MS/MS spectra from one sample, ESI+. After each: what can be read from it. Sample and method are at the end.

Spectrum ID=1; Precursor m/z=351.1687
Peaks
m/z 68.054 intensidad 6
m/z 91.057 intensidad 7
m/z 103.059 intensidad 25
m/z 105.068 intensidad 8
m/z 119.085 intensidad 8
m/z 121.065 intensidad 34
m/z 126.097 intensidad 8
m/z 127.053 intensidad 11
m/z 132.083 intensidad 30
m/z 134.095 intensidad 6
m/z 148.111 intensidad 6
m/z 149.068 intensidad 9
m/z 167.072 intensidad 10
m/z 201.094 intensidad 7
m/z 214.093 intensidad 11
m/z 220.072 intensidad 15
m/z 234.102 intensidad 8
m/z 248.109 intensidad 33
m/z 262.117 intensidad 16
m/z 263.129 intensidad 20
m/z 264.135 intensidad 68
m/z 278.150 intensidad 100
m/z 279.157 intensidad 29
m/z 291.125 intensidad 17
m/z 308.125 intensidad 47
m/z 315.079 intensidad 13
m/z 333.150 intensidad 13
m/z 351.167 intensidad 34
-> Ion formula probably C21H23N2O3+. RT = 15.2 min

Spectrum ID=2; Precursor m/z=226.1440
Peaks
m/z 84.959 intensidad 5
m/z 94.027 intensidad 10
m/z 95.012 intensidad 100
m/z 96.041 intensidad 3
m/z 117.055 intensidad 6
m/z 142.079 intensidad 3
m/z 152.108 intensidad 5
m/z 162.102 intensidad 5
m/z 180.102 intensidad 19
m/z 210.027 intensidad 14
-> Neutral losses: C2H6O to 180.102. Peaks explained: 180.102 C10H14NO2+, 95.012 C5H3O2+. Ion formula probably C12H20NO3+. Confidence 0.68. RT = 15.2 min

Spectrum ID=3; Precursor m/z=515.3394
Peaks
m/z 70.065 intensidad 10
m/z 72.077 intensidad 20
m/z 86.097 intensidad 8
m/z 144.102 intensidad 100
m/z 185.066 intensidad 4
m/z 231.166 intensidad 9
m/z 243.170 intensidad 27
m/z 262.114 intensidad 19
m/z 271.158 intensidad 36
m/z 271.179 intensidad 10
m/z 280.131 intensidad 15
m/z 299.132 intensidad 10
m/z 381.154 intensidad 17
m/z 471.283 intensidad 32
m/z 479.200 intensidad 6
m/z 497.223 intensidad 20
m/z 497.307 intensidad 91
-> By mass alone: 86.097 C5H12N+, 70.065 C4H8N+. RT = 15.2 min

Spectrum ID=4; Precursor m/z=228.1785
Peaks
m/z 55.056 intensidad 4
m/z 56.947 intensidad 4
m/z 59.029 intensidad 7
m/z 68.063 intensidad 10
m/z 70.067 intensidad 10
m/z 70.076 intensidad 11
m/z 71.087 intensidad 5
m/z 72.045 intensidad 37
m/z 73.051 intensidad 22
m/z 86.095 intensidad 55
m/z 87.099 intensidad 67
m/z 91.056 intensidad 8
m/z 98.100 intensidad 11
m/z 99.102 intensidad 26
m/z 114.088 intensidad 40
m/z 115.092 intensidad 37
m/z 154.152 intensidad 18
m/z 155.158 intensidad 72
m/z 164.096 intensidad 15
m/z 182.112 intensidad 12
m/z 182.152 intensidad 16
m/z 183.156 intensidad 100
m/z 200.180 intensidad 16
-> Composition C12H23N2O2+; not identified further. The selected precursor is its M+1 isotope peak. RT = 15.2 min

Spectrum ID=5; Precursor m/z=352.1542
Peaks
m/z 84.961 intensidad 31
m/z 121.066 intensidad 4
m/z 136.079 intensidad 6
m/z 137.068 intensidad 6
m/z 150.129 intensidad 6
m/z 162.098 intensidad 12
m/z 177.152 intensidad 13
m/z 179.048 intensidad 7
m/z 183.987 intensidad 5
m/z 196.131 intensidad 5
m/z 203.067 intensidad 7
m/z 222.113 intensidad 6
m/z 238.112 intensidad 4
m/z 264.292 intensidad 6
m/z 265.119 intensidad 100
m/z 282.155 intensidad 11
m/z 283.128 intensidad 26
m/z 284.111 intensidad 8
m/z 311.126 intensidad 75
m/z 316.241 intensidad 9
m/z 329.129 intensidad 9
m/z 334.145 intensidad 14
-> Neutral losses: H2O to 334.145. By mass alone: 150.129 C10H16N+. RT = 15.2 min

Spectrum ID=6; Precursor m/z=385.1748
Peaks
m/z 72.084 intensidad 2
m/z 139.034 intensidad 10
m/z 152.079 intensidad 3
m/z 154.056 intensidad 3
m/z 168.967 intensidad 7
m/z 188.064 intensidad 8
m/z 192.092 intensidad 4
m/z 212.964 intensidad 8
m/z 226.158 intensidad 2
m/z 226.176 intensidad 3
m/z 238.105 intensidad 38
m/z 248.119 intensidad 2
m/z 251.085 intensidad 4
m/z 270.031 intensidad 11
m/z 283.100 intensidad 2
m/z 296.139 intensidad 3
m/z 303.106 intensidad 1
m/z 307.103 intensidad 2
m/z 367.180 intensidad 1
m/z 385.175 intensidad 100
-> Ion formula probably C21H25N2O5+. RT = 15.3 min

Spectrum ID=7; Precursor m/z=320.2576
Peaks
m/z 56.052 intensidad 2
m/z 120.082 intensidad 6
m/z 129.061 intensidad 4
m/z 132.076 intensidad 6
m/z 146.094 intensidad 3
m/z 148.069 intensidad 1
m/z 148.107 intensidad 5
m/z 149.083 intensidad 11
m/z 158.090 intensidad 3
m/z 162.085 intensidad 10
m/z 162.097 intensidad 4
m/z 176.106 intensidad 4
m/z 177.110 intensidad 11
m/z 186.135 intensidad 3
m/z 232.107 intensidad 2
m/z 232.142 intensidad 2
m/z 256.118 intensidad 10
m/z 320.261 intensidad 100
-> Ion formula probably C20H34NO2+. RT = 15.3 min

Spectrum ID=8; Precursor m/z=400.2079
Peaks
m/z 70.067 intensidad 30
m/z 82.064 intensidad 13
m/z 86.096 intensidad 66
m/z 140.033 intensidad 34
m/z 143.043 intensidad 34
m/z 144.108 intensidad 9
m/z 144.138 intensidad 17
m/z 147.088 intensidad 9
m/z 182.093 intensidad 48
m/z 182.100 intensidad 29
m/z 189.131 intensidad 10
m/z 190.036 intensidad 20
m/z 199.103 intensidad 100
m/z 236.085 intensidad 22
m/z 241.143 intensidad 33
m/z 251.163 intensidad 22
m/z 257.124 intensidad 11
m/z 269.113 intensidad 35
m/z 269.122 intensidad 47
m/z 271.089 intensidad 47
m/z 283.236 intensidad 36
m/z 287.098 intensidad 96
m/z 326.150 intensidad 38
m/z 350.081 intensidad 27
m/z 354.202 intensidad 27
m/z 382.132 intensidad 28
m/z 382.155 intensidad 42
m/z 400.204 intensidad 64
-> Neutral losses: CH2O2 to 354.202. By mass alone: 86.096 C5H12N+. RT = 15.3 min

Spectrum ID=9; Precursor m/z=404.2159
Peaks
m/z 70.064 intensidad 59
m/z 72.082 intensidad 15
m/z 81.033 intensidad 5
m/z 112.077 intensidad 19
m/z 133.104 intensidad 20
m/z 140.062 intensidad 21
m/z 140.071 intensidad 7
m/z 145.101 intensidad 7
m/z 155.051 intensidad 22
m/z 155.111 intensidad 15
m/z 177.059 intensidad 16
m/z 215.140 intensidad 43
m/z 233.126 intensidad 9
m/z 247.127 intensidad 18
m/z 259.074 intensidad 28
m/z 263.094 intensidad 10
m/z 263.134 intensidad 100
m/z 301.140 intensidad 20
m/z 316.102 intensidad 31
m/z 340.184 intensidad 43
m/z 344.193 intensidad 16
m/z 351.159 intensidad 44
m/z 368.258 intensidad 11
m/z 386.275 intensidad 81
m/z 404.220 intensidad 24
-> By mass alone: 140.071 C7H10NO2+, 72.082 C4H10N+, 70.064 C4H8N+. RT = 15.3 min

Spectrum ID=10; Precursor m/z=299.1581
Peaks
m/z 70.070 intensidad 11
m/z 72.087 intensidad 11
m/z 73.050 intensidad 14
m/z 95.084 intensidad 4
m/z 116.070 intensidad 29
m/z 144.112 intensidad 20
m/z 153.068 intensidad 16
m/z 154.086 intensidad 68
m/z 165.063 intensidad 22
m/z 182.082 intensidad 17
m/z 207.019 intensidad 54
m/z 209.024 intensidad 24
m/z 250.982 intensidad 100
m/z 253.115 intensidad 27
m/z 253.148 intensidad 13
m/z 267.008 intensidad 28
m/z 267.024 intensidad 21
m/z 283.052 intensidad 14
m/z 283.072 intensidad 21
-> By mass alone: 144.112 C6H14N3O+, 116.070 C5H10NO2+. RT = 15.3 min

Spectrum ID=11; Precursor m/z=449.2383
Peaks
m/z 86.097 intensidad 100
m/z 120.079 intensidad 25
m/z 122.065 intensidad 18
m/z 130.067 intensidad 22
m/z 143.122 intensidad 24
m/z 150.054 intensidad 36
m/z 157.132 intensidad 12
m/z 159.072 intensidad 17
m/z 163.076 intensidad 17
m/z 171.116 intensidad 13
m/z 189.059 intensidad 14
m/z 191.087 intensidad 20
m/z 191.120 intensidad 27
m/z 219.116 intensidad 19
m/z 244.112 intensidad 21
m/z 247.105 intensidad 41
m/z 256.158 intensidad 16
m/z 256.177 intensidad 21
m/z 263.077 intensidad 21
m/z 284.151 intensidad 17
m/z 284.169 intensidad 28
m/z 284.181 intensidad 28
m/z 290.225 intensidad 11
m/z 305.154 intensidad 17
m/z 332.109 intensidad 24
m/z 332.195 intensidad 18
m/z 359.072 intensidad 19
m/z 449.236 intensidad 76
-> By mass alone: 86.097 C5H12N+. RT = 15.3 min

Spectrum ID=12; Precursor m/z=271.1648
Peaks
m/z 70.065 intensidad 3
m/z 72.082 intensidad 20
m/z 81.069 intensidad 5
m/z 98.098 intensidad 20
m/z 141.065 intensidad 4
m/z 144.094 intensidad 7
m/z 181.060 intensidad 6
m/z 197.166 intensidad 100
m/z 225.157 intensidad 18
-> Neutral losses: C2H2O3 to 197.166. Fragments: 197.166 C11H21N2O+, 141.065 C6H9N2O2+, 98.098 C6H12N+, 72.082 C4H10N+. C13H23N2O4+; most likely C13H22N2O4 as [M+H]+. No structure assigned. Confidence 0.85. RT = 15.3 min

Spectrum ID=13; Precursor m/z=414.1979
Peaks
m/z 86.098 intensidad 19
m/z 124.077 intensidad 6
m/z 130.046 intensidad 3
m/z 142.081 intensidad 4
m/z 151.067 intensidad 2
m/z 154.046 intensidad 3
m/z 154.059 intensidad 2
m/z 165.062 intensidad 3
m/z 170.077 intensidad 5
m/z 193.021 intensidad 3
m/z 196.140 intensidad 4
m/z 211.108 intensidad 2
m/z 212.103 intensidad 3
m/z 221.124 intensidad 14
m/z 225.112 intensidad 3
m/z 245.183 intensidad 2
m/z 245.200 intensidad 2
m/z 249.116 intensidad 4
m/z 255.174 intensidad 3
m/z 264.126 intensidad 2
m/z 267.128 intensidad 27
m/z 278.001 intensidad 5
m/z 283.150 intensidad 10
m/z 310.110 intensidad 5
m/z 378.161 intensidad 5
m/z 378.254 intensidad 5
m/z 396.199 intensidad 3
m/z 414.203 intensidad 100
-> Composition C20H29N3NaO5+; not identified further. This ion alone may not settle the call. RT = 15.3 min

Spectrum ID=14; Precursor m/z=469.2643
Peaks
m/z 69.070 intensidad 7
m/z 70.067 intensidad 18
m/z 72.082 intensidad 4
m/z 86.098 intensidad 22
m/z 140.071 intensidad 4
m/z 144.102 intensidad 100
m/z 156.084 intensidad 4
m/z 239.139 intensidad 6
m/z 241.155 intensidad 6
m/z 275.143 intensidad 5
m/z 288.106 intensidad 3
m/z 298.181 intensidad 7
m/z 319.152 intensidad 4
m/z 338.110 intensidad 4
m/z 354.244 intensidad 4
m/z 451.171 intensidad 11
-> By mass alone: 86.098 C5H12N+, 69.070 C5H9+. RT = 15.3 min

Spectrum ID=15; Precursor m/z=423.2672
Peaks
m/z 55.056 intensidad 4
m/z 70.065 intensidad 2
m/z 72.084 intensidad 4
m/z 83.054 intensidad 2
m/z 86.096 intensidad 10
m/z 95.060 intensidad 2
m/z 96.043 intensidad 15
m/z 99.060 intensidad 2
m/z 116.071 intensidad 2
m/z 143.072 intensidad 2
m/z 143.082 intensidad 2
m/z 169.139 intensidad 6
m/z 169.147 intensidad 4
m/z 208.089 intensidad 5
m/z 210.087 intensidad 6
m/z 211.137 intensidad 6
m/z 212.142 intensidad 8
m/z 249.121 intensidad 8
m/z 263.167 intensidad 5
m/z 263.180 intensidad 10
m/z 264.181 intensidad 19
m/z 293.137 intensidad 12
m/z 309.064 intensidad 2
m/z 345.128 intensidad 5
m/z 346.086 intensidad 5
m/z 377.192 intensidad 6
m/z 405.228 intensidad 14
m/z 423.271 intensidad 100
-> By mass alone: 116.071 C5H10NO2+, 86.096 C5H12N+, 70.065 C4H8N+. RT = 15.4 min

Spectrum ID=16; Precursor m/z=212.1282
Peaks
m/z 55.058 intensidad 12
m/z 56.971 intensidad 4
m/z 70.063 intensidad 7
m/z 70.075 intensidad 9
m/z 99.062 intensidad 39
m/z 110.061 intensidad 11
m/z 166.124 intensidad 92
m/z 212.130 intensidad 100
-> Neutral losses: CH2O2 to 166.124. By mass alone: 166.124 C10H16NO+, 110.061 C6H8NO+. RT = 15.4 min

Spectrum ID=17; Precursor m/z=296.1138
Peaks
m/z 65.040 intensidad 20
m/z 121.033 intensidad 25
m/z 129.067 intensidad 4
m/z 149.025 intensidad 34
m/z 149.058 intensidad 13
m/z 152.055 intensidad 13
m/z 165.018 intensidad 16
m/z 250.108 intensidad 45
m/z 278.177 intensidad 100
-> Neutral losses: CH2O2 to 250.108. By mass alone: 65.040 C5H5+. RT = 15.4 min

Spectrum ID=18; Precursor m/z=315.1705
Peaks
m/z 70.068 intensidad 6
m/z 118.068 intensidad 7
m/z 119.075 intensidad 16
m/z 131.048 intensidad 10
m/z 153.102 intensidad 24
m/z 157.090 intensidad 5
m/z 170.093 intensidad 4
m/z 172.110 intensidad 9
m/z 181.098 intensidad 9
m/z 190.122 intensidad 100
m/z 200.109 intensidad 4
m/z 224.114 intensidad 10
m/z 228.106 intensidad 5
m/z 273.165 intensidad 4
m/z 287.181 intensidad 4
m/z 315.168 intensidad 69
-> Tentative formulas, best first: C18H23N2O3+ 0.61. The first would be C18H22N2O3 as [M+H]+. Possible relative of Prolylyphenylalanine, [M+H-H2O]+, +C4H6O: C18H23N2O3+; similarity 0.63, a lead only. RT = 15.4 min

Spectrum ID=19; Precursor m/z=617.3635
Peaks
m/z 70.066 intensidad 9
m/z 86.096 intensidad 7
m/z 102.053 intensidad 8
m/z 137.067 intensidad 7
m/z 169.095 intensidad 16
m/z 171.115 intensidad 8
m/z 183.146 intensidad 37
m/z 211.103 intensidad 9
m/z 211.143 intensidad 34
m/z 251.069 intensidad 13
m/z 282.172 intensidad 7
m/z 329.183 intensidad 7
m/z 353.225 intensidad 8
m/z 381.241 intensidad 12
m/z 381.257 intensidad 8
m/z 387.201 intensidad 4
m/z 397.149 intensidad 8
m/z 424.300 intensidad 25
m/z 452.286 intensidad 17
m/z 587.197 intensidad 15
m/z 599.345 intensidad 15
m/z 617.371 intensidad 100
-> By mass alone: 86.096 C5H12N+, 70.066 C4H8N+. RT = 15.4 min

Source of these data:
Source given for the study: vinegar
MS platform: Agilent 5977B,  TripleTOF5600
Material: commercial vinegar
Data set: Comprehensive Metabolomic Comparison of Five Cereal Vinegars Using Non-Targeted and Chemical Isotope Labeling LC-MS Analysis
Keywords: GC-MS, LC-MS
MassIVE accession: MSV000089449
